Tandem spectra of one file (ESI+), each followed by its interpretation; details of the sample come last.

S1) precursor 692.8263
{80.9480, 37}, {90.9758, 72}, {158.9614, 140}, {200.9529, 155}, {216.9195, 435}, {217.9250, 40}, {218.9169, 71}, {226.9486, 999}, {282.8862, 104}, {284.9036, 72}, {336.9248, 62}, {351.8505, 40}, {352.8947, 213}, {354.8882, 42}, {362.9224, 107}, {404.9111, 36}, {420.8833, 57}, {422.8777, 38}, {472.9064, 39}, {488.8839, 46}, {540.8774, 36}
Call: Likely inorganic or metal-containing ion. RT = 13.2 min

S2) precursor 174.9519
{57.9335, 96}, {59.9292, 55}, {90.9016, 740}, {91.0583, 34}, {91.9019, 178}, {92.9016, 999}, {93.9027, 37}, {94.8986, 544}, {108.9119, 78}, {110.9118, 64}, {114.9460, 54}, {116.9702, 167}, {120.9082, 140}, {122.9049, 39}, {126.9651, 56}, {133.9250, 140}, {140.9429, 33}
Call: Likely inorganic or metal-containing ion. RT = 13.3 min

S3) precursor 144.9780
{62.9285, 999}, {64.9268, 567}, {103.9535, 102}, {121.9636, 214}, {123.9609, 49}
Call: Likely inorganic or metal-containing ion. RT = 13.1 min

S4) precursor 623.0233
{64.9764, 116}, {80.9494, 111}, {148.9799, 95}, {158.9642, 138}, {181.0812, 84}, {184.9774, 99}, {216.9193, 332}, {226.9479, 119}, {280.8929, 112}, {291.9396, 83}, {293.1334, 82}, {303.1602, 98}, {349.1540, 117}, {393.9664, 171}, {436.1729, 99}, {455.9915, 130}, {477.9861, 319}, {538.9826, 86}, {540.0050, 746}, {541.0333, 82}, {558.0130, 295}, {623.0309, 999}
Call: Likely inorganic or metal-containing ion. A better scan would help confirm this. RT = 12.4 min

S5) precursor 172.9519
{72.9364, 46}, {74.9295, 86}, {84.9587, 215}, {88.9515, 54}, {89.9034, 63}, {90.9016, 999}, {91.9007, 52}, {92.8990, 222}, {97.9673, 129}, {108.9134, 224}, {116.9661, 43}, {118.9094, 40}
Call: Likely inorganic or metal-containing ion. RT = 13.4 min

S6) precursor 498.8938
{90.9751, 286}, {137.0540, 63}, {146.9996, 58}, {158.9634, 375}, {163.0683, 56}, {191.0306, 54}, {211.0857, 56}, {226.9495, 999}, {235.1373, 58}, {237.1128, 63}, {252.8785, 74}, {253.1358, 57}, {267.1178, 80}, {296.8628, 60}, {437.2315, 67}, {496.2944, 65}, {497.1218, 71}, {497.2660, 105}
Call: Likely inorganic or metal-containing ion. RT = 12.9 min

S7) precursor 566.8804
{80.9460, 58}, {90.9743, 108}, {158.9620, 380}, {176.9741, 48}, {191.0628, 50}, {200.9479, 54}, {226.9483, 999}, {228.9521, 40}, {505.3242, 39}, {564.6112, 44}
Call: Likely inorganic or metal-containing ion. RT = 13.1 min

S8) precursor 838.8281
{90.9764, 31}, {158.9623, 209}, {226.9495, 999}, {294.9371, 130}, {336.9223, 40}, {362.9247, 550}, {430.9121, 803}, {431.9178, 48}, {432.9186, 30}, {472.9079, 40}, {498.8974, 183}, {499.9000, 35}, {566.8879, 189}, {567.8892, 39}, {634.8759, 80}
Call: Likely salt cluster ion: C9H8O17F12P2Na7+. RT = 13.2 min

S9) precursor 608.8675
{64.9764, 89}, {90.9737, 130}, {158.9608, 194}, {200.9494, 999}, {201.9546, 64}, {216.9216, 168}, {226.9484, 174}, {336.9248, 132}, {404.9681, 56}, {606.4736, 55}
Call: Likely inorganic or metal-containing ion. RT = 13.1 min

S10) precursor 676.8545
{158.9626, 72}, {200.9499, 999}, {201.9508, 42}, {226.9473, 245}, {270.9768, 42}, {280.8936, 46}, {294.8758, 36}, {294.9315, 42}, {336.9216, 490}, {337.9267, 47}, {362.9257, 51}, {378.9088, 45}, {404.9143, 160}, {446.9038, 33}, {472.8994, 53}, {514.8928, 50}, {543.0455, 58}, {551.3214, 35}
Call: Likely inorganic or metal-containing ion. RT = 13.2 min

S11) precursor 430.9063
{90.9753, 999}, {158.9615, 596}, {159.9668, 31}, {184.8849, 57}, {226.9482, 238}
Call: Likely salt cluster ion: C6H6O12Na7+. RT = 13.1 min

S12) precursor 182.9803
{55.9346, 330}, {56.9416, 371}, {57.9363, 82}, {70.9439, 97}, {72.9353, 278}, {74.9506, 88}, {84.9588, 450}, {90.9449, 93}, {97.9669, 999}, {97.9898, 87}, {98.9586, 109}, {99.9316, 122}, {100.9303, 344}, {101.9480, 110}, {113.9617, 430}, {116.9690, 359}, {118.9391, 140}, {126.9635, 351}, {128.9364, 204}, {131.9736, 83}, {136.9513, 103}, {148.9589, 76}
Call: Likely inorganic or metal-containing ion. RT = 13.4 min

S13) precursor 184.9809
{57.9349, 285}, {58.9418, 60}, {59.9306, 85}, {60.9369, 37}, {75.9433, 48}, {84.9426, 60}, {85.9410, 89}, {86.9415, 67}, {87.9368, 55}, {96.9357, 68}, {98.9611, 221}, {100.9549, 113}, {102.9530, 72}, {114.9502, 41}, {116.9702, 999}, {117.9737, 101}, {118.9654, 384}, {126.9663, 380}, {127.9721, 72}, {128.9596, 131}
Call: Likely inorganic or metal-containing ion. RT = 13.2 min

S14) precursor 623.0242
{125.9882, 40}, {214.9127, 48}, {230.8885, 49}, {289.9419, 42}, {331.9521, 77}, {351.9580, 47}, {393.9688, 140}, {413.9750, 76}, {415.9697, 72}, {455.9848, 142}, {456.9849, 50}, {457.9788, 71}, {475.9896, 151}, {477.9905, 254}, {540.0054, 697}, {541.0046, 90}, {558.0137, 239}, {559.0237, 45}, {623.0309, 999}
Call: Likely inorganic or metal-containing ion. RT = 13.4 min

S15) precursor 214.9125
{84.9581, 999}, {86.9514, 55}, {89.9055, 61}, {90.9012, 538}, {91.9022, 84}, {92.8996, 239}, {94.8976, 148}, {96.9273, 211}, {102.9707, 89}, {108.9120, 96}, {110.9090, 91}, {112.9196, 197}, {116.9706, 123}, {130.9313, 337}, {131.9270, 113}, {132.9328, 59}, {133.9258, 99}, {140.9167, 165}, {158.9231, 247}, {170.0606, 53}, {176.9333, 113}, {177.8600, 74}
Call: Likely inorganic or metal-containing ion. RT = 13.4 min

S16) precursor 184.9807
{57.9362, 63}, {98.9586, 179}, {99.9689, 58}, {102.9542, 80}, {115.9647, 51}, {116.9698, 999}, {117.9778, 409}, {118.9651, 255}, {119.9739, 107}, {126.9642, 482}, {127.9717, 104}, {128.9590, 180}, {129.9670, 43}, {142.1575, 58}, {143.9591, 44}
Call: Likely inorganic or metal-containing ion. RT = 11.6 min

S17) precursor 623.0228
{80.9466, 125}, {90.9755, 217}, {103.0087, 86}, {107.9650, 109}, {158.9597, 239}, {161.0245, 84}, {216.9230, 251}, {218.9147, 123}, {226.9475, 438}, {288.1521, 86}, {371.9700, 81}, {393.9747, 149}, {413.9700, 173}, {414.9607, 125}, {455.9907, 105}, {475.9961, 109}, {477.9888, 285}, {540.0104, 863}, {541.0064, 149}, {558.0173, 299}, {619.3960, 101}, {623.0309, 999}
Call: Likely inorganic or metal-containing ion. RT = 13.0 min

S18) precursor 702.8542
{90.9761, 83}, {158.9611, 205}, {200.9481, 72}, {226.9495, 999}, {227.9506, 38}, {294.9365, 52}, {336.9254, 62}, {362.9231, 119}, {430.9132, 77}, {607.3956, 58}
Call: Likely salt cluster ion: C7H14O21P2Na9+. A better scan would help confirm this. RT = 13.1 min

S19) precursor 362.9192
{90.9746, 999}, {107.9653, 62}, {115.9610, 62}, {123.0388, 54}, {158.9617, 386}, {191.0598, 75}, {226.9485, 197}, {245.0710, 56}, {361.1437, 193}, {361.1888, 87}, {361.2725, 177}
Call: Likely inorganic or metal-containing ion. RT = 12.2 min

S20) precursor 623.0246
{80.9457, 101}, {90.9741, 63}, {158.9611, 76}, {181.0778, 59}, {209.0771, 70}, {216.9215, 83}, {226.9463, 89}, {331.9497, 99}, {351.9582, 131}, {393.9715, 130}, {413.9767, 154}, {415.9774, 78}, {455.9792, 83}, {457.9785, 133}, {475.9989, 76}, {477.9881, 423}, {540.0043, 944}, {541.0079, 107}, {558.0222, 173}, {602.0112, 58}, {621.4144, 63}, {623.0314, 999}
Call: Likely inorganic or metal-containing ion. A better scan would help confirm this. RT = 11.6 min

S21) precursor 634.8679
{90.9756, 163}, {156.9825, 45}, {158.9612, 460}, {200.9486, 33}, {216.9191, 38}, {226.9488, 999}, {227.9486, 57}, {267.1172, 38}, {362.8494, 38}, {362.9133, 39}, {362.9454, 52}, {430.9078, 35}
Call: Likely inorganic or metal-containing ion. RT = 13.1 min

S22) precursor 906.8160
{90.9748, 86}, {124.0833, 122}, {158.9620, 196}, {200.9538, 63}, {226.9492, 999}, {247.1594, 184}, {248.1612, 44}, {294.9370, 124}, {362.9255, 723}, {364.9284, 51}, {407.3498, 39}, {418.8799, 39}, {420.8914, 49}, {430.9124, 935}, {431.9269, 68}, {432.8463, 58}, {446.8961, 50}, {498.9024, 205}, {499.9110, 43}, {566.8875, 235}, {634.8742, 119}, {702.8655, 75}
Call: Likely salt cluster ion: C13H13O26Na14+. RT = 13.2 min

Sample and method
Source: Homo sapiens
MS platform: maXis
Sample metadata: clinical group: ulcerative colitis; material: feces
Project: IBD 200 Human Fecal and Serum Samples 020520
